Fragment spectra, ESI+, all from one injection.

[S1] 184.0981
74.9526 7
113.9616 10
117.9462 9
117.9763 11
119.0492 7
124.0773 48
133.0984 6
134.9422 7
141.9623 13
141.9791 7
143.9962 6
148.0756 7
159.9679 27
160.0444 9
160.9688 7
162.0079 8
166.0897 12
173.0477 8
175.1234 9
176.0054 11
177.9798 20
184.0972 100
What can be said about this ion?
Ion formula C9H14NO3+; adduct and structure open. A better scan would help confirm this. Some main peaks are unassigned, so the spectrum may be mixed. tR 135 s.

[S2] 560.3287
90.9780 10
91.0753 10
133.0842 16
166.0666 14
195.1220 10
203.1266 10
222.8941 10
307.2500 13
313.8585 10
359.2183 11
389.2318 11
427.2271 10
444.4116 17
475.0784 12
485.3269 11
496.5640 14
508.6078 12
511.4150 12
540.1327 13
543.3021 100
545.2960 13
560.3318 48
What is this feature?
Losses from the precursor: NH3 to 543.3021. Low-mass fragments fit 91.0753 C4H11O2+. Candidate ion formulas, none certain: C28H47N3NaO7+ (53% of fragment height). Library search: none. tR 157 s.

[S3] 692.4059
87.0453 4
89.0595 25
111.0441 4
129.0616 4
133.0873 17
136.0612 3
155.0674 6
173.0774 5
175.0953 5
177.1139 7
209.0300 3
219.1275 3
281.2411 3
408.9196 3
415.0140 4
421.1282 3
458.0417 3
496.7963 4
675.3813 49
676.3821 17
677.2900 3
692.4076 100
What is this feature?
Losses from the precursor: NH3 to 675.3813. Low-mass fragments fit 89.0595 C4H9O2+, 87.0453 C4H7O2+. Candidate ion formulas, none certain: C32H64NNaO11P+ (78% of fragment height). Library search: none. tR 172 s.

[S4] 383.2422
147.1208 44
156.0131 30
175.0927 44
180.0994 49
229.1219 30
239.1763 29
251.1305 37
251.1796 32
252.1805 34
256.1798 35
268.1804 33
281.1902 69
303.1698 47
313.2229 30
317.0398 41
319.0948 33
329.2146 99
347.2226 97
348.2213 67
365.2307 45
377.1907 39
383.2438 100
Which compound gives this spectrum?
Losses from the precursor: H2O to 365.2307, 2 H2O to 347.2226. No formula scored well. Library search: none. tR 175 s.

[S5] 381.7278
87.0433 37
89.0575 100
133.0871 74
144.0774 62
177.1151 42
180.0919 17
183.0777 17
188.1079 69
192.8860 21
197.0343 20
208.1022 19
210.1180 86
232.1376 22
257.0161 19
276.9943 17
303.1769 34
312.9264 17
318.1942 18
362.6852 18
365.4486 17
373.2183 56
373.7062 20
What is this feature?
Low-mass fragments fit 87.0433 C4H7O2+. No formula scored well. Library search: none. tR 183 s.

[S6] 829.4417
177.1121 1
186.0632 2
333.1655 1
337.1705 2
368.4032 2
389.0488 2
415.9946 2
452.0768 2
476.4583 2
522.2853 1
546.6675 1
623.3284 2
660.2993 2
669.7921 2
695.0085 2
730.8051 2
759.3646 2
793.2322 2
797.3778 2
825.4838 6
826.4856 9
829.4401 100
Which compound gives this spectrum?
Tentative composition C46H61N4O10+. Another ion of the same compound would help confirm this. tR 184 s.

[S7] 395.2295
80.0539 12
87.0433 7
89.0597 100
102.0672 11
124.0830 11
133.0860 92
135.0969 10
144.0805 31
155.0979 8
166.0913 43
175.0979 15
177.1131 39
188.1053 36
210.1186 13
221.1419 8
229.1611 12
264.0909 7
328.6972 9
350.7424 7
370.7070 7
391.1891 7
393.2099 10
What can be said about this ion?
Low-mass fragments fit 144.0805 C10H10N+, 89.0597 C4H9O2+, 87.0433 C4H7O2+. No formula scored well. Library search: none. tR 185 s.

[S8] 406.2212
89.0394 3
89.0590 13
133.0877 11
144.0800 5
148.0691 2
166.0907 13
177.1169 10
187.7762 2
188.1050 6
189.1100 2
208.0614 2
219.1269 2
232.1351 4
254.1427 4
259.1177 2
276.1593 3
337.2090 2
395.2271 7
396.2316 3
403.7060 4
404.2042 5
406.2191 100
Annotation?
Low-mass fragments fit 89.0590 C4H9O2+, 89.0394 C7H5+. No formula scored well. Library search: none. tR 185 s.

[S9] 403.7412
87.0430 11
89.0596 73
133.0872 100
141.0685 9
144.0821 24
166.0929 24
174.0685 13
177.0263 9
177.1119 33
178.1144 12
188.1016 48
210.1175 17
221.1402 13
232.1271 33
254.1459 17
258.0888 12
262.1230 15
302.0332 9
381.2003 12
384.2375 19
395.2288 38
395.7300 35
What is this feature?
Low-mass fragments fit 144.0821 C10H10N+, 89.0596 C4H9O2+, 87.0430 C4H7O2+. No formula scored well. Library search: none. tR 185 s.

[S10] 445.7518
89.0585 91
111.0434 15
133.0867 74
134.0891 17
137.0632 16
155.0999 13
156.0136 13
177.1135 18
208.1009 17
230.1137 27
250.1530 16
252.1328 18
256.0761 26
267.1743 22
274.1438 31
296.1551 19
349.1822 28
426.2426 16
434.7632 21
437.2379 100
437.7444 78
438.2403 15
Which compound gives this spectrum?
Low-mass fragments fit 133.0867 C6H13O3+, 89.0585 C4H9O2+. No formula scored well. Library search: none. tR 186 s.

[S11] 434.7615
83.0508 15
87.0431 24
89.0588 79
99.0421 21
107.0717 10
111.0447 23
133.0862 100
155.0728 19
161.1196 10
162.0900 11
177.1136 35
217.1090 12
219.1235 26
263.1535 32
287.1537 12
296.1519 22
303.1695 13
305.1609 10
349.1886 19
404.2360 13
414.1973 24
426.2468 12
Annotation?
Low-mass fragments fit 89.0588 C4H9O2+, 87.0431 C4H7O2+. No formula scored well. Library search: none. tR 186 s.

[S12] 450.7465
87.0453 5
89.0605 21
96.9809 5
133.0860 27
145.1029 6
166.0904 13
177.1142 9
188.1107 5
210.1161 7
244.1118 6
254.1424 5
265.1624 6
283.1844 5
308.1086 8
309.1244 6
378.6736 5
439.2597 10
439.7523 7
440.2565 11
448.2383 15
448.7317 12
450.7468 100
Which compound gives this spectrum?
Low-mass fragments fit 89.0605 C4H9O2+, 87.0453 C4H7O2+. No formula scored well. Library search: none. tR 191 s.

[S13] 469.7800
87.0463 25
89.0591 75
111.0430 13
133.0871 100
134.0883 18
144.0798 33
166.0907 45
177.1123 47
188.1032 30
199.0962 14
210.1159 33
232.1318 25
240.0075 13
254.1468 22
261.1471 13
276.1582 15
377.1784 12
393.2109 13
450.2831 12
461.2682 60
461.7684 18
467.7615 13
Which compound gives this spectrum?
Low-mass fragments fit 89.0591 C4H9O2+. No formula scored well. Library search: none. tR 193 s.

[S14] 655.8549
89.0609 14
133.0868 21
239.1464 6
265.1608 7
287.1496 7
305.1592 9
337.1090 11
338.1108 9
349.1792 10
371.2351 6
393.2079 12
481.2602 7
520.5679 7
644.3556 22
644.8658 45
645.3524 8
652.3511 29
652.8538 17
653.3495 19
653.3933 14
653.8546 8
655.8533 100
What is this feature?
Low-mass fragments fit 89.0609 C4H9O2+. No formula scored well. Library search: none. tR 198 s.

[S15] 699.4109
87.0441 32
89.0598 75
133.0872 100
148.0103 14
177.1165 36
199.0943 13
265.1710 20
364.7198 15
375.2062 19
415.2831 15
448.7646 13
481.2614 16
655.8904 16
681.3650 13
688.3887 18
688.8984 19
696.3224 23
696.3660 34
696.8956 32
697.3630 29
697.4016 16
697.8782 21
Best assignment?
Low-mass fragments fit 89.0598 C4H9O2+, 87.0441 C4H7O2+. No formula scored well. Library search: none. tR 203 s.

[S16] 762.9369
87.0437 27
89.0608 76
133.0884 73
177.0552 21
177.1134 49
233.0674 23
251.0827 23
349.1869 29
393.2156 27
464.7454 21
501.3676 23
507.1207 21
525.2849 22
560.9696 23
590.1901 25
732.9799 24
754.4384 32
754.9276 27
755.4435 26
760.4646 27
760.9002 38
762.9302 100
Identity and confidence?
Low-mass fragments fit 89.0608 C4H9O2+, 87.0437 C4H7O2+. No formula scored well. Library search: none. tR 204 s.

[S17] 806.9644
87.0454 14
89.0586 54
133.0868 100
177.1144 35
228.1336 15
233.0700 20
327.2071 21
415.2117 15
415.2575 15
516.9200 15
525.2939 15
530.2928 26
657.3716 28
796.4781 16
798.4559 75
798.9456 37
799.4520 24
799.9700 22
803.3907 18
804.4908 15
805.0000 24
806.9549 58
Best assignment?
Low-mass fragments fit 89.0586 C4H9O2+, 87.0454 C4H7O2+. No formula scored well. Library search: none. tR 210 s.

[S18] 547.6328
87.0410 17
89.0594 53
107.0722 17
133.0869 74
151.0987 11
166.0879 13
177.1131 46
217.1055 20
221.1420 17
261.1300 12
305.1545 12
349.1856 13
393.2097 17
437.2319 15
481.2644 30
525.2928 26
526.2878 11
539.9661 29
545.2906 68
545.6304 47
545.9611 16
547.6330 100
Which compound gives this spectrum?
Low-mass fragments fit 89.0594 C4H9O2+. No formula scored well. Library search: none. tR 210 s.

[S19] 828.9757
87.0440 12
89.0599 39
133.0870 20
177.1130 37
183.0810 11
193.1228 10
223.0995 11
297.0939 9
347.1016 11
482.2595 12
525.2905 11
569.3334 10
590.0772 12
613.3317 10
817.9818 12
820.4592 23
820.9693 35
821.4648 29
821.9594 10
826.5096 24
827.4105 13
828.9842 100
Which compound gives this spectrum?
Low-mass fragments fit 89.0599 C4H9O2+, 87.0440 C4H7O2+. No formula scored well. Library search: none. tR 211 s.

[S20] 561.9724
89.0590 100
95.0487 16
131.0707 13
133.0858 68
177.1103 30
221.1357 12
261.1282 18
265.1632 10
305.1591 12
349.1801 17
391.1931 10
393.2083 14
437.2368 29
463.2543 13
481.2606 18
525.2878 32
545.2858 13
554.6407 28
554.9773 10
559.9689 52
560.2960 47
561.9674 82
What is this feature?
Low-mass fragments fit 89.0590 C4H9O2+. No formula scored well. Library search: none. tR 212 s.

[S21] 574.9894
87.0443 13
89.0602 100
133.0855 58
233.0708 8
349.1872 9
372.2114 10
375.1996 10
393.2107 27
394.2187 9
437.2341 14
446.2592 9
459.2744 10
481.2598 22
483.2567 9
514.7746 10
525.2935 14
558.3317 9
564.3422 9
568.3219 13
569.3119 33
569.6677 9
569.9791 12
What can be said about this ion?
Low-mass fragments fit 89.0602 C4H9O2+, 87.0443 C4H7O2+. No formula scored well. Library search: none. tR 213 s.

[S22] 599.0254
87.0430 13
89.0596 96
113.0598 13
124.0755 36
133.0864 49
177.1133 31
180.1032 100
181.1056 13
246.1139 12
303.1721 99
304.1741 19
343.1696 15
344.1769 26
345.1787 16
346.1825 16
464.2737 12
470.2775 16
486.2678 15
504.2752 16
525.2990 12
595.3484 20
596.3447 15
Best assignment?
Low-mass fragments fit 89.0596 C4H9O2+, 87.0430 C4H7O2+. No formula scored well. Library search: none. tR 217 s.

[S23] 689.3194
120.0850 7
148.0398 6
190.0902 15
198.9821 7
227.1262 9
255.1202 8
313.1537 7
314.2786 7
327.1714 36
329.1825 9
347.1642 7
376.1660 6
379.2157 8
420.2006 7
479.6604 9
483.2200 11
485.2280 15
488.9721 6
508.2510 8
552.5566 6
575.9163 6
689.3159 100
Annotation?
Candidate ion formulas, none certain: C38H49N4O4S2+ (82% of fragment height). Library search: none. tR 357 s.

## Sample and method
Sample origin: Homo sapiens
MS platform: impact
Material: feces
Time: day 18
Method: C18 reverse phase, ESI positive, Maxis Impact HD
Clinical group: healthy
Extract: ethanol-water (9:1)
Title: Malawi Legume Study
MassIVE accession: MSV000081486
